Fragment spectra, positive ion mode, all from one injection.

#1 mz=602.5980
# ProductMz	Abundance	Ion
282.2769	7	C18H36NO+
295.3113	23	C19H39N2+
296.3135	4
308.2959	12	C20H38NO+
321.3271	14	C21H41N2+
322.3307	4
599.4462	6
600.4522	7
600.5778	4
602.5984	100	C39H76N3O+ (precursor)
Result: Tentative composition C39H76N3O+. Retention 11.4 min.
Ranked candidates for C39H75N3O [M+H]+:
19% CCCCCCCCC=CCCCCCCCC(=O)NC(C)N1CCN=C1CCCCCCCCCCCCCCCC (in silico)
81% other

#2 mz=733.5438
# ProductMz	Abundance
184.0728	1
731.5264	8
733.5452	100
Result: Tentative composition C38H78NaO11+. A better scan would help confirm this. Retention 11.1 min.

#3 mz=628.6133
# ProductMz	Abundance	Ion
255.2356	4
269.2481	4
270.2570	4	C15H32N3O+
283.2659	6
308.2943	12	C20H38NO+
321.3267	38	C21H41N2+
322.3311	4
628.6134	100	C41H78N3O+ (precursor)
Result: [M]+ of C41H78N3O; a weak lead is CCCCCCCCC=CCCCCCCCC(=O)NCC[N+]1(C)CCN=C1CCCCCCCC=CCCCCCCCC or something close to it. Retention 11.7 min.
Ranked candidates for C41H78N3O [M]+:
59% CCCCCCCCC=CCCCCCCCC(=O)NCC[N+]1(C)CCN=C1CCCCCCCC=CCCCCCCCC
41% other

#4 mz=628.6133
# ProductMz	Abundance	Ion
283.2624	4
308.2958	13	C20H38NO+
319.3062	5
321.3281	31	C21H41N2+
322.3286	12
323.3379	4
628.6134	100	C41H78N3O+ (precursor)
Result: [M]+ of C41H78N3O; probably CCCCCCCCC=CCCCCCCCC(=O)NCC[N+]1(C)CCN=C1CCCCCCCC=CCCCCCCCC or a near isomer. Class: Fatty Acyls. Retention 11.7 min.
Ranked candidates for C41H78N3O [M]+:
72% CCCCCCCCC=CCCCCCCCC(=O)NCC[N+]1(C)CCN=C1CCCCCCCC=CCCCCCCCC
28% other

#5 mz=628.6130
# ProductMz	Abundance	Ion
269.2480	4
283.2638	6
308.2973	10	C20H38NO+
319.3125	4	C21H39N2+
321.3254	23	C21H41N2+
322.3298	11
628.6132	100	C41H78N3O+ (precursor)
Result: [M]+ of C41H78N3O; probably CCCCCCCCC=CCCCCCCCC(=O)NCC[N+]1(C)CCN=C1CCCCCCCC=CCCCCCCCC or a near isomer. Class: Fatty Acyls. Retention 11.7 min.
Ranked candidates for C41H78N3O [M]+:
74% CCCCCCCCC=CCCCCCCCC(=O)NCC[N+]1(C)CCN=C1CCCCCCCC=CCCCCCCCC
26% other

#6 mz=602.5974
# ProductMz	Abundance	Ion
282.2794	4	C18H36NO+
295.3097	12	C19H39N2+
296.3110	5
308.2950	5	C20H38NO+
321.3269	29	C21H41N2+
602.5981	100	C39H76N3O+ (precursor)
Result: Tentative composition C39H76N3O+. Retention 11.7 min.
Ranked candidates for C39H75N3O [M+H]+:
19% CCCCCCCCC=CCCCCCCCC(=O)NC(C)N1CCN=C1CCCCCCCCCCCCCCCC (in silico)
81% other

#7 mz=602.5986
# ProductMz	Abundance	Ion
282.2809	5	C18H36NO+
283.2770	2	C17H35N2O+
295.3114	21	C19H39N2+
296.3142	5
308.2956	7	C20H38NO+
309.2995	3
319.3095	1	C21H39N2+
321.3269	14	C21H41N2+
322.3271	5
599.4499	2
600.4556	2
600.5879	2
602.5977	100	C39H76N3O+ (precursor)
Result: Tentative composition C39H76N3O+. Retention 11.4 min.
Ranked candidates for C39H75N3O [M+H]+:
19% CCCCCCCCC=CCCCCCCCC(=O)NC(C)N1CCN=C1CCCCCCCCCCCCCCCC (in silico)
81% other

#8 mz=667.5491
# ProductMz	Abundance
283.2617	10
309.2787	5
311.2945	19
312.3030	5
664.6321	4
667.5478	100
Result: Tentative formulas, best first: C40H75O7+ (score 0.29, explains 86%). Retention 14.1 min.

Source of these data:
Organism listed for the study: Homo sapiens
Acquired on: maXis
Health: no asthma
Material: child mattress dust
Dataset: Mattress Dust
